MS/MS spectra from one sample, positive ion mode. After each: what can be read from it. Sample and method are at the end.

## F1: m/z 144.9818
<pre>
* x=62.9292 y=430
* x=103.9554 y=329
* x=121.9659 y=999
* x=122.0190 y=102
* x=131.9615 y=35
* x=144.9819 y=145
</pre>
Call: Reads as inorganic or metal-containing ion. Estimated probability 0.80. Retention 2.6 min.

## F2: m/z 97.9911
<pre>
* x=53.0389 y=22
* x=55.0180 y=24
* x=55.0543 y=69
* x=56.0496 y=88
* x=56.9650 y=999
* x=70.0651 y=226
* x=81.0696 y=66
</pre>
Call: No formula scored well. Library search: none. Retention 2.6 min.

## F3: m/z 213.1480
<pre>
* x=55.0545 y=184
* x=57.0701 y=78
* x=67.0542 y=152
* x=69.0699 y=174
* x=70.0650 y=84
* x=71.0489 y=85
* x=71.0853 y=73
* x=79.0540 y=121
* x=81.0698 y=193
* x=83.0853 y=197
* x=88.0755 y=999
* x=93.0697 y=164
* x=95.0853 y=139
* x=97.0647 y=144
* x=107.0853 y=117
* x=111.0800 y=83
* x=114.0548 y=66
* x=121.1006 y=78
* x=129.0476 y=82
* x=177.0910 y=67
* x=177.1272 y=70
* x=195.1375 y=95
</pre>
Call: The ion is C12H21O3+. Estimated probability 1.00. Retention 2.5 min.

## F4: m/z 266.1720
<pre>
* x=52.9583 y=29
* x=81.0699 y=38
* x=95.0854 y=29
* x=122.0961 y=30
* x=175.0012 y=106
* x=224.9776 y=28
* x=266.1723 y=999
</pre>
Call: The ion is C13H25NNaO3+. Another ion of the same compound would help confirm this. Retention 2.6 min.

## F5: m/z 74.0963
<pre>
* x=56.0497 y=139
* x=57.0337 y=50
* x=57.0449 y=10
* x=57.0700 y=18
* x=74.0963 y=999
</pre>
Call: Mass differences fit NH3 to 57.0700. Best ion formula, uncertain: C4H12N+. Retention 2.5 min.

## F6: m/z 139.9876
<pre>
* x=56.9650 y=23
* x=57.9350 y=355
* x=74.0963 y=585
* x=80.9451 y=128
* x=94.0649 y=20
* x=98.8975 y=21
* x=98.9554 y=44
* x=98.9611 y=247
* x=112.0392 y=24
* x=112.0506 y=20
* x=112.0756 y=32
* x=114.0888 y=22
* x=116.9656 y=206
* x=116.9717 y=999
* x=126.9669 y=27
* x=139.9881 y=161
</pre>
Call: Reads as inorganic or metal-containing ion. Estimated probability 0.80. Retention 2.6 min.

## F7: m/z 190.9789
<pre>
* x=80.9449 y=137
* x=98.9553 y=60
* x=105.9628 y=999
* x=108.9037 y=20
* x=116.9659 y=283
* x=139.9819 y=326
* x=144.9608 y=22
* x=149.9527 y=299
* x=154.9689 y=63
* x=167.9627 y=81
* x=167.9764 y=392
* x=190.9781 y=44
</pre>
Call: Reads as inorganic or metal-containing ion. Estimated probability 0.80. Retention 2.5 min.

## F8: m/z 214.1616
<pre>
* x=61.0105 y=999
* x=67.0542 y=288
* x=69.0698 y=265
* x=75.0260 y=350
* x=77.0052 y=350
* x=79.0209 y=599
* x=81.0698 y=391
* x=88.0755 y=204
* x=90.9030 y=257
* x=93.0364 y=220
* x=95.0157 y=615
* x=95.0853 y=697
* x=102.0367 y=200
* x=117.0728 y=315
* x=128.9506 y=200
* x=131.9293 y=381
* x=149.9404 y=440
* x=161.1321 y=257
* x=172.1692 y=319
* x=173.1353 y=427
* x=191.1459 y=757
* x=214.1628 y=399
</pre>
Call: Best ion formula, uncertain: C12H24NS+. This spectrum alone may not be enough to confirm it. Retention 2.7 min.

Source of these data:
MS platform: Q Exactive
Study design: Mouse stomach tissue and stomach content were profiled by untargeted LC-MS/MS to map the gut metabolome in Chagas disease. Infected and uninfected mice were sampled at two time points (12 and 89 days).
Run details: method: C8 reverse phase, positive ESI, Q Exactive Plus, ddMS2; run type: blank
Dataset: Mice GIMap Stomach Positive
MassIVE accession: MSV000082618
